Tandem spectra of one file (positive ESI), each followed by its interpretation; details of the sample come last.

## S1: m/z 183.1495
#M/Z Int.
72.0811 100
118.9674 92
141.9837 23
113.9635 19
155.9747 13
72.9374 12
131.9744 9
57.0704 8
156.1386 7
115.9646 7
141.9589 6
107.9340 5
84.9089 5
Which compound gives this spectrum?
Best ion formula, uncertain: C10H19N2O+. Some main peaks are unassigned, so the spectrum may be mixed. Elutes at 3.4 min.

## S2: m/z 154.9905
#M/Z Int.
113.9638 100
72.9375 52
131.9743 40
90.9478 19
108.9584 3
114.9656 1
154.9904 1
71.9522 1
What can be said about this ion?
Likely inorganic or metal-containing ion. Confidence 0.80. Elutes at 2.1 min.

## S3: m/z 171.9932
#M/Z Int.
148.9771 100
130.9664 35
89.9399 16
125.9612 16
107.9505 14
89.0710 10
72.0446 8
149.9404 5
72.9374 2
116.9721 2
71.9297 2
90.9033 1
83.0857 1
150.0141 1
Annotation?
Likely inorganic or metal-containing ion. Confidence 0.80. Elutes at 2.0 min.

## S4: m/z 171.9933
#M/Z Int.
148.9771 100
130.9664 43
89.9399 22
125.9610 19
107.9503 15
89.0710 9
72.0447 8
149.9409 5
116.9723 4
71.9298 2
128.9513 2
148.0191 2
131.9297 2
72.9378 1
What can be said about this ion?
Likely inorganic or metal-containing ion. Confidence 0.80. Elutes at 2.5 min.

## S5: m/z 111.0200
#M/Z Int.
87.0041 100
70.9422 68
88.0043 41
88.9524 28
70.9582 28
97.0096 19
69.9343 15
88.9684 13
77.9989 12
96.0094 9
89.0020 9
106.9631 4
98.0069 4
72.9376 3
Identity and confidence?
Likely inorganic or metal-containing ion. This scan alone may not settle the call. Confidence 0.78. Elutes at 3.1 min.

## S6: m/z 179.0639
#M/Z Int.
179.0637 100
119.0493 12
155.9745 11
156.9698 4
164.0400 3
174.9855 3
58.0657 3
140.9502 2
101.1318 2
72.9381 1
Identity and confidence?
Likely inorganic or metal-containing ion. This scan alone may not settle the call. Confidence 0.78. Elutes at 2.6 min.

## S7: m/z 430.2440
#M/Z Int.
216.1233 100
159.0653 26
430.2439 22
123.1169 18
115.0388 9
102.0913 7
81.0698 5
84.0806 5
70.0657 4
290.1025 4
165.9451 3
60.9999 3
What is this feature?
Likely COC(=O)CCC(=O)OCCN1C(C)(C)CC(OC(=O)CCC(=O)OC)CC1(C)C (C21H35NO8, [M+H]+). Class: Carboxylic acids and derivatives. Confidence 0.77. Elutes at 3.1 min.
Candidates for C21H35NO8 [M+H]+, with the chance of each: COC(=O)CCC(=O)OCCN1C(C)(C)CC(OC(=O)CCC(=O)OC)CC1(C)C, p=0.77; something else, p=0.23
Peak formulas, by exact mass: m/z 70.0657 C4H8N+; m/z 81.0698 C6H9+; m/z 84.0806 C5H10N+ tetrahydropyridinium (piperidine type); m/z 102.0913 C5H12NO+; m/z 115.0388 C5H7O3+; m/z 123.1169 C9H15+; m/z 159.0653 C7H11O4+; m/z 216.1233 C10H18NO4+; m/z 430.2439 precursor

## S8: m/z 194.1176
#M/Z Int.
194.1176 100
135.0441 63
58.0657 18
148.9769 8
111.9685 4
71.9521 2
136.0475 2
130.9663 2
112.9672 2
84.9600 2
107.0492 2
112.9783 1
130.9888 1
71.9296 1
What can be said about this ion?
The ion is C11H16NO2+. This scan alone may not settle the call. Confidence 0.97. Elutes at 3.7 min.
Candidates for C11H16NO2 [M]+, with the chance of each: (4-carboxyphenyl)methyl-trimethylazanium, C[N+](C)(C)Cc1ccc(C(=O)O)cc1, p=0.47; something else, p=0.53
Peak formulas, by exact mass: m/z 58.0657 C3H8N+ (loss of C8H8O2); m/z 135.0441 C8H7O2+ (loss of C3H9N); m/z 194.1176 precursor

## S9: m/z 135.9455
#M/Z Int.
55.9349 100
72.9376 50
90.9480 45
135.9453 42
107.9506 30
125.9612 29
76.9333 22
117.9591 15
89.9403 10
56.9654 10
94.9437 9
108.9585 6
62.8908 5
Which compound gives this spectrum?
Likely inorganic or metal-containing ion. Confidence 0.80. Elutes at 1.8 min.

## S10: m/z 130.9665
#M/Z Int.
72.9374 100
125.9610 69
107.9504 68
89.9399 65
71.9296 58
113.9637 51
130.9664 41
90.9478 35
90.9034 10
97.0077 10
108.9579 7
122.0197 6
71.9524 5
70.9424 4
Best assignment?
Likely iron adduct ion: FeC2H5NO2+. Confidence 0.97. Elutes at 2.3 min.

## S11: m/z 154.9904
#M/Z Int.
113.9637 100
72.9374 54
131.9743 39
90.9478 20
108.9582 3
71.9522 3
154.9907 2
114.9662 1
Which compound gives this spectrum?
Likely inorganic or metal-containing ion. Confidence 0.80. Elutes at 3.1 min.

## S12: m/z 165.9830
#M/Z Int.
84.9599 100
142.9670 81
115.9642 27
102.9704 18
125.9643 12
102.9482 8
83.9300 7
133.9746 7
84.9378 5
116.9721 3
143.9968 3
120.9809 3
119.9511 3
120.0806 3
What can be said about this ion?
Likely inorganic or metal-containing ion. Confidence 0.80. Elutes at 3.8 min.

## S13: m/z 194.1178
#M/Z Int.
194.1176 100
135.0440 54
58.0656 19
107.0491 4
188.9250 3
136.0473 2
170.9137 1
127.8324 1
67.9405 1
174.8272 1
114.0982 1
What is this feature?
Tentatively (4-carboxyphenyl)methyl-trimethylazanium, C[N+](C)(C)Cc1ccc(C(=O)O)cc1 (C11H16NO2, [M]+). Confidence 0.57. Elutes at 2.2 min.
Candidates for C11H16NO2 [M]+, with the chance of each: (4-carboxyphenyl)methyl-trimethylazanium, C[N+](C)(C)Cc1ccc(C(=O)O)cc1, p=0.57; (3-carboxyphenyl)methyl-trimethylazanium, C[N+](C)(C)Cc1cccc(C(=O)O)c1, p=0.06; something else, p=0.37
Peak formulas, by exact mass: m/z 58.0656 C3H8N+ (loss of C8H8O2); m/z 107.0491 C7H7O+ (loss of C4H9NO); m/z 135.0440 C8H7O2+ (loss of C3H9N); m/z 194.1176 precursor

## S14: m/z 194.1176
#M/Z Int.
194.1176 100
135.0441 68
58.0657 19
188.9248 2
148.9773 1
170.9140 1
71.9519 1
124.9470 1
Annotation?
[M]+ of C11H16NO2; a weak lead is (4-carboxyphenyl)methyl-trimethylazanium, C[N+](C)(C)Cc1ccc(C(=O)O)cc1 or something close to it. Confidence 0.50. Elutes at 2.7 min.
Candidates for C11H16NO2 [M]+, with the chance of each: (4-carboxyphenyl)methyl-trimethylazanium, C[N+](C)(C)Cc1ccc(C(=O)O)cc1, p=0.29; (3-carboxyphenyl)methyl-trimethylazanium, C[N+](C)(C)Cc1cccc(C(=O)O)c1, p=0.03; something else, p=0.68
Peak formulas, by exact mass: m/z 58.0657 C3H8N+ (loss of C8H8O2); m/z 135.0441 C8H7O2+ (loss of C3H9N); m/z 194.1176 precursor

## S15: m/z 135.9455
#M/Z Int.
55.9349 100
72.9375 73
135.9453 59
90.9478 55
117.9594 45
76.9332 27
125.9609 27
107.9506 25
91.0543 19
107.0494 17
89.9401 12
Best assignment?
Likely inorganic or metal-containing ion. Confidence 0.80. Elutes at 2.3 min.

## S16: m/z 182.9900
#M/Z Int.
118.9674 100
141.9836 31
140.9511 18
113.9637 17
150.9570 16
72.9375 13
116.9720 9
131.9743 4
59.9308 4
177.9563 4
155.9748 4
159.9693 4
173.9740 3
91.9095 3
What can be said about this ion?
Likely inorganic or metal-containing ion. Confidence 0.80. Elutes at 3.7 min.

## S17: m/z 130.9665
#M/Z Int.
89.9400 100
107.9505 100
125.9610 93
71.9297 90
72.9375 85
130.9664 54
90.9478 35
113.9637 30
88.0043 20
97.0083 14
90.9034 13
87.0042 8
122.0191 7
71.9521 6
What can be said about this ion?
Likely iron adduct ion: FeC2H5NO2+. Confidence 0.97. Elutes at 3.7 min.

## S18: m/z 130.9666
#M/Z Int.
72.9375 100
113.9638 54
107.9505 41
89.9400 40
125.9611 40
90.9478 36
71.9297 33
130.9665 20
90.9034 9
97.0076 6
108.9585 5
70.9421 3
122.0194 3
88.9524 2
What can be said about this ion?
Likely inorganic or metal-containing ion. Confidence 0.80. Elutes at 1.7 min.

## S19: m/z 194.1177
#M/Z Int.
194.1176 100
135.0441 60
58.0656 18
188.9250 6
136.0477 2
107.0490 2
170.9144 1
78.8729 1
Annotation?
Tentatively (4-carboxyphenyl)methyl-trimethylazanium, C[N+](C)(C)Cc1ccc(C(=O)O)cc1 (C11H16NO2, [M]+). Confidence 0.57. Elutes at 1.7 min.
Candidates for C11H16NO2 [M]+, with the chance of each: (4-carboxyphenyl)methyl-trimethylazanium, C[N+](C)(C)Cc1ccc(C(=O)O)cc1, p=0.57; (3-carboxyphenyl)methyl-trimethylazanium, C[N+](C)(C)Cc1cccc(C(=O)O)c1, p=0.06; something else, p=0.37
Peak formulas, by exact mass: m/z 58.0656 C3H8N+ (loss of C8H8O2); m/z 135.0441 C8H7O2+ (loss of C3H9N); m/z 194.1176 precursor

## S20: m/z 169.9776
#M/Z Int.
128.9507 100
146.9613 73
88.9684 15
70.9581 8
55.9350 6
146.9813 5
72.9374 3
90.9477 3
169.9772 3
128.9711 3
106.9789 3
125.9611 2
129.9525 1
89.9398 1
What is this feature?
Likely inorganic or metal-containing ion. Confidence 0.80. Elutes at 3.1 min.

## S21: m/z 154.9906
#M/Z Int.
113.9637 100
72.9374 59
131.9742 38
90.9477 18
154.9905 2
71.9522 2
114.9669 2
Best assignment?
Likely inorganic or metal-containing ion. Confidence 0.80. Elutes at 2.6 min.

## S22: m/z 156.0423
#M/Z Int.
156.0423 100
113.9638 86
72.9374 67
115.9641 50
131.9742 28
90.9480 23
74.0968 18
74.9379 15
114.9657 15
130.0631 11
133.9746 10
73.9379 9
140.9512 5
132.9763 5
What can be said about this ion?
Likely inorganic or metal-containing ion. This scan alone may not settle the call. Confidence 0.78. Elutes at 1.7 min.

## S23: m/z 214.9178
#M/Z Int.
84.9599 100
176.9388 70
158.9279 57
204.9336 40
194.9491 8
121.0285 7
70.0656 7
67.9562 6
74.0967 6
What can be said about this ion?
Likely inorganic or metal-containing ion. Confidence 0.80. Elutes at 3.4 min.

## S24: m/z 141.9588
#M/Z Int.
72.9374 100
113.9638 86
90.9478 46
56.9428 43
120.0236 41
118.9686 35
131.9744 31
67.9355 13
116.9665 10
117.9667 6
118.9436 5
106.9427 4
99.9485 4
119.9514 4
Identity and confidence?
Likely inorganic or metal-containing ion. Confidence 0.80. Elutes at 1.8 min.

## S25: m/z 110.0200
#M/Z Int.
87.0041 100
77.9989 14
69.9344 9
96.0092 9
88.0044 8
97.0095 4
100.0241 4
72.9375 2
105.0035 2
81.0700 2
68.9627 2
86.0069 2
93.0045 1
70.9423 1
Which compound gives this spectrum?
Likely magnesium adduct ion: MgC2H4N3O+. This scan alone may not settle the call. Confidence 0.89. Elutes at 2.6 min.

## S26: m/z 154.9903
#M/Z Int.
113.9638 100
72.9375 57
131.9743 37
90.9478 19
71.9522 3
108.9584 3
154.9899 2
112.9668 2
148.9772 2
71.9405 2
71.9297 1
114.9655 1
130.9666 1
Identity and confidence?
Likely inorganic or metal-containing ion. Confidence 0.80. Elutes at 3.7 min.

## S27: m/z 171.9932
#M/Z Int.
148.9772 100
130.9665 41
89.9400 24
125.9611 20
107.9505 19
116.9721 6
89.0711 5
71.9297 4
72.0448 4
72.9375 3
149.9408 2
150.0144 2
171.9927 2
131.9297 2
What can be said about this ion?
Likely inorganic or metal-containing ion. Confidence 0.80. Elutes at 3.6 min.

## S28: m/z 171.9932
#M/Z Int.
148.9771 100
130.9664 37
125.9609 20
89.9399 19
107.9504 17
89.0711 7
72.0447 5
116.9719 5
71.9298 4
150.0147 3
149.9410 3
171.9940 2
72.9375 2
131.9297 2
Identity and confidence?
Likely inorganic or metal-containing ion. Confidence 0.80. Elutes at 3.0 min.

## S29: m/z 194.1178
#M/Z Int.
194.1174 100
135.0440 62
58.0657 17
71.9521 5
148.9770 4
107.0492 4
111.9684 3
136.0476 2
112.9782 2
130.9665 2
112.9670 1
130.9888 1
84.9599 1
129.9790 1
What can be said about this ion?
Ion C11H16NO2+, likely [M]+ of C11H16NO2; structure open. This scan alone may not settle the call. Confidence 0.76. Elutes at 3.2 min.
Candidates for C11H16NO2 [M]+, with the chance of each: (4-carboxyphenyl)methyl-trimethylazanium, C[N+](C)(C)Cc1ccc(C(=O)O)cc1, p=0.43; (3-carboxyphenyl)methyl-trimethylazanium, C[N+](C)(C)Cc1cccc(C(=O)O)c1, p=0.03; something else, p=0.54
Peak formulas, by exact mass: m/z 58.0657 C3H8N+ (loss of C8H8O2); m/z 107.0492 C7H7O+ (loss of C4H9NO); m/z 135.0440 C8H7O2+ (loss of C3H9N); m/z 194.1174 precursor

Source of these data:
Sample origin: Mus musculus
Instrument: Q Exactive
Material: vagina
Extract: methanol-water (1:1)
Sex: female
Method: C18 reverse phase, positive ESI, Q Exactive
Study: ABX 3D Mouse Plates 17-21
Repository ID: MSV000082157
